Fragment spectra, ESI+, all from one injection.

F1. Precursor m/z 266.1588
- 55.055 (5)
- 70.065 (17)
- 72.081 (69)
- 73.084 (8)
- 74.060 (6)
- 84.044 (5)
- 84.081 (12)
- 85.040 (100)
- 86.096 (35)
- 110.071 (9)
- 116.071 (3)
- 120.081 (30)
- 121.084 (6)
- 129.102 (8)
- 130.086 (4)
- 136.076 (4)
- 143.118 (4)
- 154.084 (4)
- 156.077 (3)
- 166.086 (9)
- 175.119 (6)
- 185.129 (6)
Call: Mass differences fit C6H12O6 to 86.096. By mass alone: 120.081 C8H10N+, 86.096 C5H12N+, 85.040 C3H5N2O+, 84.081 C5H10N+, 84.044 C4H6NO+, 74.060 C3H8NO+, 72.081 C4H10N+, 70.065 C4H8N+. RT 111 s.

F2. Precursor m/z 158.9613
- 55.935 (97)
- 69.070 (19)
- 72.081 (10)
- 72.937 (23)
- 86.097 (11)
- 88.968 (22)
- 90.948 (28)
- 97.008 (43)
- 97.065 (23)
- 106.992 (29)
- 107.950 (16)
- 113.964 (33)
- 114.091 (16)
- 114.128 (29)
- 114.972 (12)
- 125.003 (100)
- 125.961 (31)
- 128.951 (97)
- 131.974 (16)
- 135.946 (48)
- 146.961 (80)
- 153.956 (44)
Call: Likely inorganic or metal-containing ion. RT 111 s.

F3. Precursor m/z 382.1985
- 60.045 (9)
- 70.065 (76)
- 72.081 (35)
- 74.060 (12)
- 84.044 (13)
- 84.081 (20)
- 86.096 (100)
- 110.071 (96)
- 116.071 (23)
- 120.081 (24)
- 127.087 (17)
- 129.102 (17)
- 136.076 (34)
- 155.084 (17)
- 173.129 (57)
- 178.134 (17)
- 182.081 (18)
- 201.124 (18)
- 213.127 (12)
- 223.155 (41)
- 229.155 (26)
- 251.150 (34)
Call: Ion C18H28N3O6+, likely [M+H]+ of C18H27N3O6; structure open. This scan alone may not settle the call. RT 112 s.
Annotated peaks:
- 60.045: C2H6NO+
- 70.065: C4H8N+
- 72.081: C4H10N+
- 74.060: C3H8NO+
- 84.044: C4H6NO+
- 84.081: C5H10N+
- 86.096: C5H12N+
- 110.071: C5H8N3+
- 116.071: C5H10NO2+
- 120.081: C8H10N+
- 127.087: C6H11N2O+
- 129.102: C6H13N2O+
- 136.076: C8H10NO+
- 173.129: C8H17N2O2+
- 178.134: C10H16N3+
- 182.081: C9H12NO3+
- 201.124: C9H17N2O3+
- 213.127: C15H17O+
- 223.155: C10H23O5+
- 229.155: C11H21N2O3+
- 251.150: C11H23O6+
Ranked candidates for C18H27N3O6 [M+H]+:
- 33% Tyr-Thr-Val, CC(C)C(NC(=O)C(NC(=O)C(N)Cc1ccc(O)cc1)C(C)O)C(=O)O
- 67% other

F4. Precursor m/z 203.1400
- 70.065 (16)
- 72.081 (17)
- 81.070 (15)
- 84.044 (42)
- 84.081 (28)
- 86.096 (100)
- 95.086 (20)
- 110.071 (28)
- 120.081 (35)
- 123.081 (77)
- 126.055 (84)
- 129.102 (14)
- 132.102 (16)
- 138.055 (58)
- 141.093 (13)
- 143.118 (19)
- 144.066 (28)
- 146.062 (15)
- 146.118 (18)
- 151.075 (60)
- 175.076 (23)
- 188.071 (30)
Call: Ion C9H19N2O3+, likely [M+H]+ of C9H18N2O3; structure open. This scan alone may not settle the call. RT 113 s.
Annotated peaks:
- 70.065: C4H8N+
- 72.081: C4H10N+
- 81.070: C6H9+
- 84.044: C4H6NO+
- 84.081: C5H10N+
- 86.096: C5H12N+
- 95.086: C7H11+
- 120.081: C8H10N+ loss of CH9NO3
- 123.081: C8H11O+ loss of CH8N2O2
- 126.055: C6H8NO2+ loss of C3H11NO
- 129.102: C6H13N2O+ loss of C3H6O2
- 132.102: C6H14NO2+ loss of C3H5NO
- 143.118: C7H15N2O+ loss of C2H4O2
- 144.066: C6H10NO3+ loss of C3H9N
- 146.118: C7H16NO2+ loss of C2H3NO

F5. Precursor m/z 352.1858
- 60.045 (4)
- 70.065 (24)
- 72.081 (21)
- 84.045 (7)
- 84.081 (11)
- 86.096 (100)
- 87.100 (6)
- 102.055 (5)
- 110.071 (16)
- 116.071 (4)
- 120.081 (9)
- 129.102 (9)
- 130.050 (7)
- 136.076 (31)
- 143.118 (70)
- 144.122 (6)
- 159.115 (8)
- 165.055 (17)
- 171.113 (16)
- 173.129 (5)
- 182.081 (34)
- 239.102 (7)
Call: [M+H]+ of C17H25N3O5; a weak lead is Gly-Ile-Tyr, CCC(C)C(NC(=O)CN)C(=O)NC(Cc1ccc(O)cc1)C(=O)O or something close to it. RT 113 s.
Annotated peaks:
- 70.065: C4H8N+
- 72.081: C4H10N+
- 84.045: C4H6NO+
- 84.081: C5H10N+
- 86.096: C5H12N+
- 102.055: C4H8NO2+
- 110.071: C5H8N3+
- 116.071: C5H10NO2+
- 120.081: C8H10N+
- 129.102: C6H13N2O+
- 130.050: C5H8NO3+
- 136.076: C8H10NO+
- 143.118: C7H15N2O+
- 165.055: C9H9O3+
- 171.113: C8H15N2O2+
- 173.129: C8H17N2O2+
- 182.081: C9H12NO3+
- 239.102: C11H15N2O4+
Ranked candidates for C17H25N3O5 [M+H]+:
- 7% Gly-Leu-Tyr, CC(C)CC(NC(=O)CN)C(=O)NC(Cc1ccc(O)cc1)C(=O)O
- 6% Gly-Ile-Tyr, CCC(C)C(NC(=O)CN)C(=O)NC(Cc1ccc(O)cc1)C(=O)O
- 6% Ile-Gly-Tyr, CCC(C)C(N)C(=O)NCC(=O)NC(Cc1ccc(O)cc1)C(=O)O
- 5% Leu-Gly-Tyr, CC(C)CC(N)C(=O)NCC(=O)NC(Cc1ccc(O)cc1)C(=O)O
- 76% other

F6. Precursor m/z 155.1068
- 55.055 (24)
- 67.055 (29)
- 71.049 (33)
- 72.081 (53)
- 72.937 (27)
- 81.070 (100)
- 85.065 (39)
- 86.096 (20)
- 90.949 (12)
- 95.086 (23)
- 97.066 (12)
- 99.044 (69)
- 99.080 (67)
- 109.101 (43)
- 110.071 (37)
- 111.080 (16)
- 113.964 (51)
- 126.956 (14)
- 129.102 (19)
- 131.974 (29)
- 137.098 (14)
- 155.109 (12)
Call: Mass differences fit CH2O2 to 109.101, C4H8 to 99.044, C2H4O2 to 95.086. By mass alone: 109.101 C8H13+, 97.066 C6H9O+, 95.086 C7H11+, 86.096 C5H12N+, 81.070 C6H9+, 67.055 C5H7+, 55.055 C4H7+. RT 114 s.

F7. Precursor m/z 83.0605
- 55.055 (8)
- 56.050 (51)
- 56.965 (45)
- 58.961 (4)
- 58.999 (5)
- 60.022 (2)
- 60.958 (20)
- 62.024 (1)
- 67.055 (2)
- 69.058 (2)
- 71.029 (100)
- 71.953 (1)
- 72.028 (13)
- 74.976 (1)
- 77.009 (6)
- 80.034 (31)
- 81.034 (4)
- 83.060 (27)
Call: Ion formula C4H7N2+; adduct and structure open. This scan alone may not settle the call. Some main peaks are unassigned, so the spectrum may be mixed. RT 115 s.

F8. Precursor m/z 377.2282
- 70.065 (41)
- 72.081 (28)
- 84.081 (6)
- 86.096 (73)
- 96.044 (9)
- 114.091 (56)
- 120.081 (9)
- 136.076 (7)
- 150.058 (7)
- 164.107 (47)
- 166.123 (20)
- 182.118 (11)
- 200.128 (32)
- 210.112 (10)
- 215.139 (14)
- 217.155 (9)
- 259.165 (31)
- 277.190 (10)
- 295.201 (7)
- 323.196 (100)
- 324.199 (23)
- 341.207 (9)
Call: Ion C17H33N2O7+, likely [M+H]+ of C17H32N2O7; structure open. This scan alone may not settle the call. RT 116 s.
Annotated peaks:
- 70.065: C4H8N+
- 72.081: C4H10N+
- 84.081: C5H10N+
- 86.096: C5H12N+
- 96.044: C5H6NO+
- 114.091: C6H12NO+
- 120.081: C8H10N+
- 136.076: C8H10NO+
- 164.107: C10H14NO+
- 166.123: C10H16NO+
- 182.118: C10H16NO2+
- 200.128: C10H18NO3+
- 215.139: C10H19N2O3+
- 217.155: C10H21N2O3+
- 259.165: C12H23N2O4+
- 277.190: C16H25N2O2+
- 295.201: C16H27N2O3+ loss of CH6O4
- 323.196: C17H27N2O4+ loss of 3 H2O
- 341.207: C17H29N2O5+ loss of 2 H2O

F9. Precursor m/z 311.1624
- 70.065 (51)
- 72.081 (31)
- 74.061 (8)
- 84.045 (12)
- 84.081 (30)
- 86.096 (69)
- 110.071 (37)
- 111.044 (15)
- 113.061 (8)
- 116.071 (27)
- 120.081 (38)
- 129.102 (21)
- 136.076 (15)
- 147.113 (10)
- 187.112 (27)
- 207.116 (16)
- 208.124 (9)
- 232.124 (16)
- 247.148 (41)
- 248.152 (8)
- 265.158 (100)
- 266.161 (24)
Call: Mass differences fit CH2O2 to 265.158, CH2O2 + H2O to 247.148. By mass alone: 120.081 C8H10N+, 116.071 C5H10NO2+, 113.061 C6H9O2+, 86.096 C5H12N+, 84.081 C5H10N+, 84.045 C4H6NO+, 74.061 C3H8NO+, 72.081 C4H10N+, 70.065 C4H8N+. RT 116 s.

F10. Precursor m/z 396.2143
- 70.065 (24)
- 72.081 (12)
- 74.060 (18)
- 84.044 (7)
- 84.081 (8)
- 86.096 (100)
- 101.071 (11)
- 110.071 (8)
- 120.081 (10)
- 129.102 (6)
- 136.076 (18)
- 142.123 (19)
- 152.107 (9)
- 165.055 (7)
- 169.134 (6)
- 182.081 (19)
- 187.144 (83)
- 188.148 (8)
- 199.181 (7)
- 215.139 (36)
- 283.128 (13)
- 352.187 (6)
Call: Ion C19H30N3O6+, likely [M+H]+ of C19H29N3O6; structure open. RT 117 s.
Annotated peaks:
- 70.065: C4H8N+
- 72.081: C4H10N+
- 74.060: C3H8NO+
- 84.044: C4H6NO+
- 84.081: C5H10N+
- 86.096: C5H12N+
- 101.071: C4H9N2O+
- 110.071: C5H8N3+
- 120.081: C8H10N+
- 129.102: C6H13N2O+
- 136.076: C8H10NO+
- 142.123: C8H16NO+
- 152.107: C9H14NO+
- 165.055: C9H9O3+
- 169.134: C9H17N2O+
- 182.081: C9H12NO3+
- 187.144: C9H19N2O2+
- 199.181: C11H23N2O+
- 215.139: C10H19N2O3+
- 283.128: C13H19N2O5+
- 352.187: C17H26N3O5+ loss of C2H4O
Ranked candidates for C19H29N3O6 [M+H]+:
- 27% Thr-Leu-Tyr, CC(C)CC(NC(=O)C(N)C(C)O)C(=O)NC(Cc1ccc(O)cc1)C(=O)O
- 11% Thr-Ile-Tyr, CCC(C)C(NC(=O)C(N)C(C)O)C(=O)NC(Cc1ccc(O)cc1)C(=O)O
- 62% other

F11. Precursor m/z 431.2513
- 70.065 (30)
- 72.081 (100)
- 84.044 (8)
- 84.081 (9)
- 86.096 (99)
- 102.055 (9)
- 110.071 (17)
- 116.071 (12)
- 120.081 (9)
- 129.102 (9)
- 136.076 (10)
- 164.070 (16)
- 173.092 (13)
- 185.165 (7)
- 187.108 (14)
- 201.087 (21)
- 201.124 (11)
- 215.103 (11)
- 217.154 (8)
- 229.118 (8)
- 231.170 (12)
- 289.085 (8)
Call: [M+H]+ of C19H34N4O7; a weak lead is CCC(C)C(N)C(=O)NC(C)C(=O)NC(C(=O)NC(CCC(=O)O)C(=O)O)C(C)C or something close to it. RT 118 s.
Annotated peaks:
- 70.065: C4H8N+
- 72.081: C4H10N+
- 84.044: C4H6NO+
- 84.081: C5H10N+
- 86.096: C5H12N+
- 102.055: C4H8NO2+
- 110.071: C5H8N3+
- 116.071: C5H10NO2+
- 120.081: C8H10N+
- 129.102: C6H13N2O+
- 136.076: C8H10NO+
- 164.070: C9H10NO2+
- 173.092: C7H13N2O3+
- 185.165: C10H21N2O+
- 187.108: C8H15N2O3+
- 201.087: C8H13N2O4+
- 201.124: C9H17N2O3+
- 215.103: C9H15N2O4+
- 217.154: C10H21N2O3+
- 229.118: C10H17N2O4+
- 231.170: C11H23N2O3+

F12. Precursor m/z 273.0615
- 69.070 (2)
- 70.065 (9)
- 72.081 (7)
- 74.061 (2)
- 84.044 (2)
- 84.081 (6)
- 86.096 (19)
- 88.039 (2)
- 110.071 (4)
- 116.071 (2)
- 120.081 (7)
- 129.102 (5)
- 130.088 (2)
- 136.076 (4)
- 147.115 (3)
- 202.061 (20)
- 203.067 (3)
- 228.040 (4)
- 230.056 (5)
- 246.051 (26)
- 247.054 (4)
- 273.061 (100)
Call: Ion C12H9N4O4+, likely [M+H]+ of C12H8N4O4; structure open. RT 119 s.

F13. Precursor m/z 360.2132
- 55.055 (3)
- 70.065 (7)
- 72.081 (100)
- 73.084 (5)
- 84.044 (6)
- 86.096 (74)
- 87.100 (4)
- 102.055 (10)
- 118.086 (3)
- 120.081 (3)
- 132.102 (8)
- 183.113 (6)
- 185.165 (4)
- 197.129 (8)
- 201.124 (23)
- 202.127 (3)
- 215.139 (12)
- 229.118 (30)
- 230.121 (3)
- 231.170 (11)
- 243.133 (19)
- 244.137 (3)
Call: Ion C16H30N3O6+, likely [M+H]+ of C16H29N3O6; structure open. RT 120 s.
Annotated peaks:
- 70.065: C4H8N+
- 72.081: C4H10N+
- 84.044: C4H6NO+
- 86.096: C5H12N+
- 102.055: C4H8NO2+
- 132.102: C6H14NO2+
- 183.113: C9H15N2O2+
- 197.129: C10H17N2O2+
- 201.124: C9H17N2O3+
- 215.139: C10H19N2O3+
- 229.118: C10H17N2O4+
- 231.170: C11H23N2O3+
- 243.133: C11H19N2O4+
Ranked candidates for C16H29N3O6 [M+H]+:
- 7% Val-Glu-Ile, CCC(C)C(NC(=O)C(CCC(=O)O)NC(=O)C(N)C(C)C)C(=O)O
- 3% Glu-Val-Ile, CCC(C)C(NC(=O)C(NC(=O)C(N)CCC(=O)O)C(C)C)C(=O)O
- 90% other

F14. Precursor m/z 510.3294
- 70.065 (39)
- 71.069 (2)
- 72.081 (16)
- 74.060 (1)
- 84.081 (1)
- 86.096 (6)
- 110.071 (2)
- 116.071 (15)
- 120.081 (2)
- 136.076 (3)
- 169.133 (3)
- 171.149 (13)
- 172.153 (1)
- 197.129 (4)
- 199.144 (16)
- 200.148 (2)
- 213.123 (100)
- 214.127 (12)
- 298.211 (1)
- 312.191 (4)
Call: [M+H]+ of C25H43N5O6; a weak lead is CC(C)C(N)C(=O)NC(C(=O)NC(C(=O)N1CCCC1C(=O)N1CCCC1C(=O)O)C(C)C)C(C)C or something close to it. Likely class: Polypeptides. RT 120 s.
Annotated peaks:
- 70.065: C4H8N+
- 72.081: C4H10N+
- 86.096: C5H12N+
- 116.071: C5H10NO2+
- 171.149: C9H19N2O+
- 197.129: C10H17N2O2+
- 199.144: C10H19N2O2+
- 213.123: C10H17N2O3+
Ranked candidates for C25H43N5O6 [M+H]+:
- 66% CC(C)C(N)C(=O)NC(C(=O)NC(C(=O)N1CCCC1C(=O)N1CCCC1C(=O)O)C(C)C)C(C)C
- 34% other

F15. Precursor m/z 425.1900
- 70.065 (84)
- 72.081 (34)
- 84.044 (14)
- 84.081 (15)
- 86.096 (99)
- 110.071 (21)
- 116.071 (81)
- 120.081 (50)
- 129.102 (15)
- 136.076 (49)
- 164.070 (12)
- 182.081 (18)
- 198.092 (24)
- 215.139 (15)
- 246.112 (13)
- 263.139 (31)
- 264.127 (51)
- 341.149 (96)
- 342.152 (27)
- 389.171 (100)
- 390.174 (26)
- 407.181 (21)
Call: Ion C20H29N2O8+, likely [M+H]+ of C20H28N2O8; structure open. Likely class: Carboxylic acids and derivatives. RT 121 s.
Annotated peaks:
- 70.065: C4H8N+
- 72.081: C4H10N+
- 84.044: C4H6NO+
- 84.081: C5H10N+
- 86.096: C5H12N+
- 116.071: C5H10NO2+
- 120.081: C8H10N+
- 129.102: C6H13N2O+
- 136.076: C8H10NO+
- 164.070: C9H10NO2+
- 182.081: C9H12NO3+
- 198.092: C13H12NO+
- 215.139: C10H19N2O3+
- 246.112: C14H16NO3+
- 263.139: C14H19N2O3+
- 264.127: C17H16N2O+•
- 341.149: C19H21N2O4+ loss of CH8O4
- 389.171: C20H25N2O6+ loss of 2 H2O
- 407.181: C20H27N2O7+ loss of H2O
Ranked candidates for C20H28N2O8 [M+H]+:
- 12% O=C(CNC(Cc1ccccc1)C(=O)N1CCCC1C(=O)O)C(O)C(O)C(O)CO (in silico)
- 4% O=C(O)C1CCCN1C(=O)C(Cc1ccccc1)NCC1(O)OC(CO)C(O)C1O (in silico)
- 84% other

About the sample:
Source: Mus musculus
Instrument: Q-Exactive
Preparation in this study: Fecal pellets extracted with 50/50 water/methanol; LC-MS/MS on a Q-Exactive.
This injection: time: collection 7; dose: 8 weeks; latitude and longitude as deposited: 32.84 N, 117.26 W; extract: 50/50 water/methanol; setting: In chamber; material: feces; medium: high-fat diet; treatment: intermittent hypoxia (IHH); cage: 2; genotype: LDLR knockout
Project: Mouse Fecal Metabolites
MassIVE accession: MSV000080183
